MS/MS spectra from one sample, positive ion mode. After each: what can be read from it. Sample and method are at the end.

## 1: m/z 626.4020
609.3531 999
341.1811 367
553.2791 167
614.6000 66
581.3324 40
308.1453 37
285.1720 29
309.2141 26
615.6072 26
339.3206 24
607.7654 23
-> Composition C37H56NO7+; not identified further. This scan alone may not settle the call. Some main peaks are unassigned, so the spectrum may be mixed. RT = 21.9 min

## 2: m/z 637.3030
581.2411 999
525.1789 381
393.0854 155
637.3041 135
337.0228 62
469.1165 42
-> Mass differences fit C4H8 to 581.2411. Candidate ion formulas, none certain: C29H49O15+ 0.79. Top candidate: [M+H]+ of C29H48O15. Under C29H49O15+: peaks explained: 581.2411 C25H41O15+, 525.1789 C21H33O15+, 469.1165 C17H25O15+, 393.0854 C11H21O15+, 337.0228 C7H13O15+. RT = 22.0 min

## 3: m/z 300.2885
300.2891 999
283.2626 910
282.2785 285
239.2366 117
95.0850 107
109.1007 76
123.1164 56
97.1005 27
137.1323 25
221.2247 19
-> [M+H]+ of C18H37NO2; a weak lead is Palmitoylethanolamide, CCCCCCCCCCCCCCCC(=O)NCCO or something close to it. (p = 0.52). RT = 22.0 min.
Chance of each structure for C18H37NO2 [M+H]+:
  Palmitoylethanolamide, CCCCCCCCCCCCCCCC(=O)NCCO 0.52
  2-aminoethyl hexadecanoate, CCCCCCCCCCCCCCCC(=O)OCCN 0.04
  not listed 0.44
Peaks:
  95.0850 = C7H11+
  109.1007 = C8H13+
  123.1164 = C9H15+
  239.2366 = C16H31O+
  282.2785 = C18H36NO+
  283.2626 = C18H35O2+
  300.2891 = C18H38NO2+ (precursor)

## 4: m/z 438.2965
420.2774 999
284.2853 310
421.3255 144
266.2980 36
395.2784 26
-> Composition C21H45NO6P+; not identified further. This scan alone may not settle the call. Some main peaks are unassigned, so the spectrum may be mixed. RT = 22.0 min

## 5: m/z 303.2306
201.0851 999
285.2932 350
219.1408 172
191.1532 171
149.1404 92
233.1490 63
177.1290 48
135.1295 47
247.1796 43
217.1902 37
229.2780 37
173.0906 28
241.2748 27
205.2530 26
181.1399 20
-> Composition C20H31O2+; not identified further. This scan alone may not settle the call. Some main peaks are unassigned, so the spectrum may be mixed. RT = 22.1 min

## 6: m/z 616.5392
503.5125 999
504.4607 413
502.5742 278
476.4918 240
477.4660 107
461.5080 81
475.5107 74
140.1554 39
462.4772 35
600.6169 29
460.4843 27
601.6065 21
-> Likely inorganic or metal-containing ion. (p = 0.80). RT = 22.1 min

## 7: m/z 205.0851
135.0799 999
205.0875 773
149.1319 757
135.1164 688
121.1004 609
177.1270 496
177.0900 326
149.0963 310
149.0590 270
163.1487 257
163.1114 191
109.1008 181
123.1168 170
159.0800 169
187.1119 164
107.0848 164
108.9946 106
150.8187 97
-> Composition C12H13O3+; not identified further. RT = 22.2 min

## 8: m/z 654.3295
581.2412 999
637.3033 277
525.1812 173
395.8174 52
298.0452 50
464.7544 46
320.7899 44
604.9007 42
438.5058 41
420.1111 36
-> Best ion formula, uncertain: C33H54NO8P2+. (p = 0.58). RT = 22.4 min.
Chance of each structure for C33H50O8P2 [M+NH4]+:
  CC(C)(C)c1ccc(OP2(=O)OCC3(CO2)COP(=O)(Oc2ccc(C(C)(C)C)cc2C(C)(C)C)OC3)c(C(C)(C)C)c1 0.33
  not listed 0.67
Peaks:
  581.2412 = C29H43O8P2+
  637.3033 = C33H51O8P2+

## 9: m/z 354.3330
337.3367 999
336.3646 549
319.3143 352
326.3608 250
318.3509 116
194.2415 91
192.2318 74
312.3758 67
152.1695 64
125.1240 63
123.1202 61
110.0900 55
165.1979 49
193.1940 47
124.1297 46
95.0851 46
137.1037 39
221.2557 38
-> Composition C22H44NO2+; not identified further. This scan alone may not settle the call. RT = 22.5 min

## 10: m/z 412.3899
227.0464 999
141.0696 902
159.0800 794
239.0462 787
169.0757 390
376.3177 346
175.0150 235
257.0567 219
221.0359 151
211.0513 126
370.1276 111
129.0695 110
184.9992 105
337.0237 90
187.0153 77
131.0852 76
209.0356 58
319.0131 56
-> Small ions: 141.0696 C11H9+, 131.0852 C10H11+, 129.0695 C10H9+. RT = 22.6 min

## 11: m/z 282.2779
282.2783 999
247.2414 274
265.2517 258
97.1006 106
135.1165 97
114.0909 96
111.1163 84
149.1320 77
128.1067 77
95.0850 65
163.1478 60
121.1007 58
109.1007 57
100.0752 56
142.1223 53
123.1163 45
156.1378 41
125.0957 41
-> A weak lead: FA 18:1 amide, C18H35NO, [M+H]+. (p = 0.61). RT = 22.6 min.
Peaks:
  95.0850 = C7H11+
  97.1006 = C7H13+
  100.0752 = C5H10NO+
  109.1007 = C8H13+
  111.1163 = C8H15+
  114.0909 = C6H12NO+
  121.1007 = C9H13+
  123.1163 = C9H15+
  125.0957 = C8H13O+
  128.1067 = C7H14NO+
  135.1165 = C10H15+
  142.1223 = C8H16NO+
  149.1320 = C11H17+
  156.1378 = C9H18NO+
  247.2414 = C18H31+
  265.2517 = C18H33O+
  282.2783 = C18H36NO+ (precursor)

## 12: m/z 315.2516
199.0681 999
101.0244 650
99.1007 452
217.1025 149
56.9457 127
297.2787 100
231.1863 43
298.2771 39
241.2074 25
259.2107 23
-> Composition C18H35O4+; not identified further. This scan alone may not settle the call. Some main peaks are unassigned, so the spectrum may be mixed. RT = 22.6 min

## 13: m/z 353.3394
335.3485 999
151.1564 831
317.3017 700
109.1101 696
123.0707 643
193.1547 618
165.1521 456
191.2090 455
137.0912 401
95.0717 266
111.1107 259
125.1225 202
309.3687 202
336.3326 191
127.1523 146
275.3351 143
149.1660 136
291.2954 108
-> Composition C23H45O2+; not identified further. This scan alone may not settle the call. Some main peaks are unassigned, so the spectrum may be mixed. RT = 22.7 min

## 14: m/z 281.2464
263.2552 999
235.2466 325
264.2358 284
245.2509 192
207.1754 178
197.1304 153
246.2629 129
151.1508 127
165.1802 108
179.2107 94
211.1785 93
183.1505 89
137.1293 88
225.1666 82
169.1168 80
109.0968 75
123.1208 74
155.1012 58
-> Best ion formula, uncertain: C18H33O2+. Some main peaks are unassigned, so the spectrum may be mixed. RT = 22.7 min

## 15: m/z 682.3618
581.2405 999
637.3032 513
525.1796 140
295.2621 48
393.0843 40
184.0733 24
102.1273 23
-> Mass differences fit C2H7N to 637.3032. Candidate ion formulas, none certain: C31H56NO15+ 0.82. Under C31H56NO15+: peaks explained: 637.3032 C29H49O15+, 581.2405 C25H41O15+, 525.1796 C21H33O15+, 295.2621 C19H35O2+. RT = 22.7 min

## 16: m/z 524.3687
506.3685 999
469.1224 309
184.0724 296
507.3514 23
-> Best ion formula, uncertain: C26H55NO7P+. Some main peaks are unassigned, so the spectrum may be mixed. RT = 22.9 min

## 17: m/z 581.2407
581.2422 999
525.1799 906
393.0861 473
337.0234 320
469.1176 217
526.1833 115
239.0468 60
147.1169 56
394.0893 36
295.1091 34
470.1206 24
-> Mass differences fit C4H8 to 525.1799. Small ions: 147.1169 C11H15+. RT = 22.9 min

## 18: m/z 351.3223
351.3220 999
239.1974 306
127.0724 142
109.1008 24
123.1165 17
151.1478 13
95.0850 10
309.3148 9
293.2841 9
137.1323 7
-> Small ions: 123.1165 C9H15+, 109.1008 C8H13+. Candidate ion formulas, none certain: C21H44NaO2+ 0.12. RT = 22.9 min

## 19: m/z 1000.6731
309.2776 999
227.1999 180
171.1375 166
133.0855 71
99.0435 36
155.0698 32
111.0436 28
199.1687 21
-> Small ions: 171.1375 C10H19O2+, 133.0855 C6H13O3+. RT = 22.9 min

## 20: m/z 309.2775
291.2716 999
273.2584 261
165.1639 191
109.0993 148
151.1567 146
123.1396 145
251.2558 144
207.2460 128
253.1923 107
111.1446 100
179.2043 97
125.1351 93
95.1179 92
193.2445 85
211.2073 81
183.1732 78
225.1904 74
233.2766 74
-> Composition C20H37O2+; not identified further. Some main peaks are unassigned, so the spectrum may be mixed. RT = 23.0 min

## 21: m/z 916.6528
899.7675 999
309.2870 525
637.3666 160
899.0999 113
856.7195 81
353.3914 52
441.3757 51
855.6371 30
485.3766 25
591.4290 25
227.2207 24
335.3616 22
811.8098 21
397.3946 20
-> Best ion formula, uncertain: C46H94NO16+. This scan alone may not settle the call. Some main peaks are unassigned, so the spectrum may be mixed. RT = 23.0 min

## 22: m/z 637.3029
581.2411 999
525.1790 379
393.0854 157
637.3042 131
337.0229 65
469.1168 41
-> Best ion formula, uncertain: C33H51O8P2+. Another ion of the same compound would help confirm this. (p = 0.67). RT = 23.1 min.
Peaks:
  337.0229 = C11H15O8P2+
  393.0854 = C15H23O8P2+
  469.1168 = C21H27O8P2+
  525.1790 = C25H35O8P2+
  581.2411 = C29H43O8P2+
  637.3042 = C33H51O8P2+ (precursor)

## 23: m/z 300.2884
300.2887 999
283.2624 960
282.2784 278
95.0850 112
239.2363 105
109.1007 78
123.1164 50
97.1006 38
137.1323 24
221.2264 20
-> [M+H]+ of C18H37NO2; a weak lead is Palmitoylethanolamide, CCCCCCCCCCCCCCCC(=O)NCCO or something close to it. Class: Organonitrogen compounds. (p = 0.52). RT = 23.1 min.
Chance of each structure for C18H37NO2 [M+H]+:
  Palmitoylethanolamide, CCCCCCCCCCCCCCCC(=O)NCCO 0.52
  2-aminoethyl hexadecanoate, CCCCCCCCCCCCCCCC(=O)OCCN 0.04
  not listed 0.44
Peaks:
  95.0850 = C7H11+
  109.1007 = C8H13+
  123.1164 = C9H15+
  239.2363 = C16H31O+
  282.2784 = C18H36NO+
  283.2624 = C18H35O2+
  300.2887 = C18H38NO2+ (precursor)

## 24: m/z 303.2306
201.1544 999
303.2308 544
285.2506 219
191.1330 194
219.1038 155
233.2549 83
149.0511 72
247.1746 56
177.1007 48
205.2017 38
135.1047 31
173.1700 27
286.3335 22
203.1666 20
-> Composition C20H31O2+; not identified further. This scan alone may not settle the call. Some main peaks are unassigned, so the spectrum may be mixed. RT = 23.1 min

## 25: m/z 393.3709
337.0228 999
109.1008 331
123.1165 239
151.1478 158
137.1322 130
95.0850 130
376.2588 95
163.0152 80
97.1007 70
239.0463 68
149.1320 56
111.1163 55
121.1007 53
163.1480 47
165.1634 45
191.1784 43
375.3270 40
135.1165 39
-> Best ion formula, uncertain: C26H49O2+. This scan alone may not settle the call. RT = 23.2 min

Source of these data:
Sample origin: Homo sapiens
MS platform: LTQ Orbitrap Velos
Preparation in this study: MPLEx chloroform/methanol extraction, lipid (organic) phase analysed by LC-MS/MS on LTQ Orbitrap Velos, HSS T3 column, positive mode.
Treatment: mock infection
Time: 12 h
Method: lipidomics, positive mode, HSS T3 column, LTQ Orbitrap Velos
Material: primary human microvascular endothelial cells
Extract: MPLEx chloroform phase (lipids)
Dataset: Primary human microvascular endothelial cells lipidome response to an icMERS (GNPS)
